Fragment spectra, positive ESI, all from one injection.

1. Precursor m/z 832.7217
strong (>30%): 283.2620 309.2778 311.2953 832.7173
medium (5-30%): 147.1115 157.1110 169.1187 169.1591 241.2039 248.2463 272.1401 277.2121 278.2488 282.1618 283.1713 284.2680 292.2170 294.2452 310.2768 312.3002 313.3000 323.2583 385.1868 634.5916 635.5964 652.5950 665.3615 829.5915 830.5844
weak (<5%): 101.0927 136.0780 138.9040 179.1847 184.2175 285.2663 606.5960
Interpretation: By mass alone: 169.1591 C11H21O+, 147.1115 C6H15N2O2+. No formula scored well. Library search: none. Elutes at 9.0 min.

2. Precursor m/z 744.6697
strong (>30%): 283.2629 [C18H35O2+]
medium (5-30%): 218.0763 284.2637 309.2816 311.2923 [C20H39O2+] 312.2908 [C19H38NO2+] 744.6711 [C44H90NO7+ (precursor)]
weak (<5%): 742.5517
Interpretation: Tentative composition C44H90NO7+. (p = 0.70). Elutes at 9.7 min.
Candidates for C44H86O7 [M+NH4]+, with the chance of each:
CCCCCCCCCCCCCCCCCC(=O)OCCOCCOCCOCCOC(=O)CCCCCCCCCCCCCCCCC: 0.39
CC(C)CCCCCCCCCCCCCCC(=O)OCCOCCOCCOCCOC(=O)CCCCCCCCCCCCCCC(C)C: 0.10
CCCCCCCCC=CCCCCCCCCOCCOCCOCCOCCOCCOC(=O)CCCCCCCCCCCCCCC (in silico): 0.03
not listed: 0.48

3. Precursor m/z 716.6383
strong (>30%): 283.2630 [C18H35O2+] 311.2943 [C20H39O2+]
medium (5-30%): 284.2668 312.2971
Interpretation: [M+NH4]+ of C42H82O7; probably CCCCCCCCCCCCCCCCCC(=O)OCCOCCOCCOCCOC(=O)CCCCCCCCCCCCCCC or a near isomer. Likely class: Glycerolipids. (p = 0.79). Elutes at 9.7 min.
Candidates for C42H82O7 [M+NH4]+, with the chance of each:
CCCCCCCCCCCCCCCCCC(=O)OCCOCCOCCOCCOC(=O)CCCCCCCCCCCCCCC: 0.79
not listed: 0.21

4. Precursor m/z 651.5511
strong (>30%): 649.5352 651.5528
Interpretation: Formula candidates: C40H75O6+, score 0.09. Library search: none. Elutes at 11.7 min.

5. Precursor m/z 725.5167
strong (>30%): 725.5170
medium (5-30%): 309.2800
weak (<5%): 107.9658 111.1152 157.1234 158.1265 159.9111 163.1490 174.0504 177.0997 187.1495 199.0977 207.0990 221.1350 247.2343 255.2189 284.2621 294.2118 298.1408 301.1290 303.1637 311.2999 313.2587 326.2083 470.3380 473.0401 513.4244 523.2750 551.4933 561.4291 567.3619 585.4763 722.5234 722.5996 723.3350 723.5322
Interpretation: By mass alone: 163.1490 C12H19+, 111.1152 C8H15+. No formula scored well. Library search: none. Elutes at 9.0 min.

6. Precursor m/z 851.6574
strong (>30%): 851.6588 [C48H92NaO10+ (precursor)]
medium (5-30%): 283.2640 [C18H35O2+]
weak (<5%): 284.2667 285.2739 295.0875 309.2805 [C20H37O2+] 310.2855 311.2782 617.5073 [C37H70NaO5+] 848.7189 849.7139
Interpretation: Likely formula C48H92O10 ([M+Na]+, ion C48H92NaO10+). Likely class: Glycerolipids. Another ion of the same compound would help confirm this. (p = 0.84). Elutes at 11.2 min.

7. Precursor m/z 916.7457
strong (>30%): 309.2793 [C20H37O2+]
medium (5-30%): 310.2803
Interpretation: Tentative composition C52H102NO11+. (p = 0.65). Elutes at 11.3 min.
Candidates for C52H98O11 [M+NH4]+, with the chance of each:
CCCCCCCCC=CCCCCCCCC(=O)OCCOCCOCCOCCOCCOCCOCCOCCOC(=O)CCCCCCCC=CCCCCCCCC (in silico): 0.22
not listed: 0.78

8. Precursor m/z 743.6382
strong (>30%): 283.2630 [C18H35O2+] 311.2941 [C20H39O2+]
medium (5-30%): 284.2635 312.2967
Interpretation: Tentative composition C44H87O8+. (p = 0.68). Elutes at 9.4 min.
Candidates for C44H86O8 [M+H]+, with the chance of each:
CCCCCCCCCCCCCCCCCC(=O)OCCOCCOCCOCCOCCOC(=O)CCCCCCCCCCCCCCC: 0.45
not listed: 0.55

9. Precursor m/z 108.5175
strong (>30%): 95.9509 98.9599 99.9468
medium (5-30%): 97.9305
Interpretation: Likely inorganic or metal-containing ion. (p = 0.80). Elutes at 12.5 min.

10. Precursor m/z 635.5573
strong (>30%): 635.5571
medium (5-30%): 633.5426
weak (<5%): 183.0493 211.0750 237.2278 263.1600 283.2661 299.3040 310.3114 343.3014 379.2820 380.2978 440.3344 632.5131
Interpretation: Formula candidates: C35H75N2O7+, score 0.16. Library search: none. Elutes at 10.5 min.

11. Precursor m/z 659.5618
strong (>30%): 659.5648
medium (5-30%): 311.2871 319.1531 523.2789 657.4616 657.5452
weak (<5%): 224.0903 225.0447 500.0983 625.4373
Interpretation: Tentative composition C42H75O5+. Elutes at 12.0 min.

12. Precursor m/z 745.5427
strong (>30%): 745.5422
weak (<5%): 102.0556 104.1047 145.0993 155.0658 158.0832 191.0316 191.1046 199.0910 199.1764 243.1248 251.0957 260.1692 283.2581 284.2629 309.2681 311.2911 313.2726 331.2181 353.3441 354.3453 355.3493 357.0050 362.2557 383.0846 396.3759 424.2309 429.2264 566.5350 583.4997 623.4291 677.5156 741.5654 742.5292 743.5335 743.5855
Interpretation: By mass alone: 102.0556 C4H8NO2+. No formula scored well. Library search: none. Elutes at 8.9 min.

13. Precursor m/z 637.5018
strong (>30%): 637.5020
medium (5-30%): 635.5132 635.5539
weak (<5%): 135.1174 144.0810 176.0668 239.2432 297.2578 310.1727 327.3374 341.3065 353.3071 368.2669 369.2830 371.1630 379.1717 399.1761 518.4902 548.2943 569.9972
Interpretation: By mass alone: 144.0810 C10H10N+, 135.1174 C10H15+. No formula scored well. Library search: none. Elutes at 10.2 min.

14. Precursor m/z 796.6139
strong (>30%): 171.1370 [C10H19O2+] 283.2635 [C18H35O2+]
medium (5-30%): 172.1411 284.2684
Interpretation: Tentative composition C42H86NO12+. (p = 0.80). Elutes at 9.0 min.

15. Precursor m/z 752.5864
strong (>30%): 171.1382 [C10H19O2+] 283.2634 [C18H35O2+]
medium (5-30%): 172.1409 284.2652 285.2643 309.2762 [C20H37O2+] 312.2986 749.5439 750.5782 752.5820 [C40H82NO11+ (precursor)]
weak (<5%): 213.1482 [C12H21O3+]
Interpretation: Tentatively CCCCCCCCCCCCCCCC(=O)OCCOCCOCCOCCOCCOCCOCCOCCOC(=O)CCCCCCC or a related isomer (C40H78O11, [M+NH4]+). (p = 0.51). Elutes at 9.1 min.
Candidates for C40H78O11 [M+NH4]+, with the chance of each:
CCCCCCCCCCCCCCCC(=O)OCCOCCOCCOCCOCCOCCOCCOCCOC(=O)CCCCCCC: 0.51
CCCCCCCCCCCCCCCC(=O)OCCOCCOCCOCCOCCOCCOCCOCCOC(=O)C(CC)CCCC: 0.09
not listed: 0.40

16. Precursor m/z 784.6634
strong (>30%): 309.2789 [C20H37O2+]
medium (5-30%): 310.2824 311.2860
Interpretation: Tentative composition C46H90NO8+. (p = 0.59). Elutes at 11.6 min.
Candidates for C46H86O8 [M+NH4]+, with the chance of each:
CCCCCCCCC=CCCCCCCCC(=O)OCCOCCOCCOCCOCCOC(=O)CCCCCCCC=CCCCCCCCC (in silico): 0.16
not listed: 0.84

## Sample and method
Organism: Actinomycetes
Title: T ISH SEVEN STRAIN MODELLING
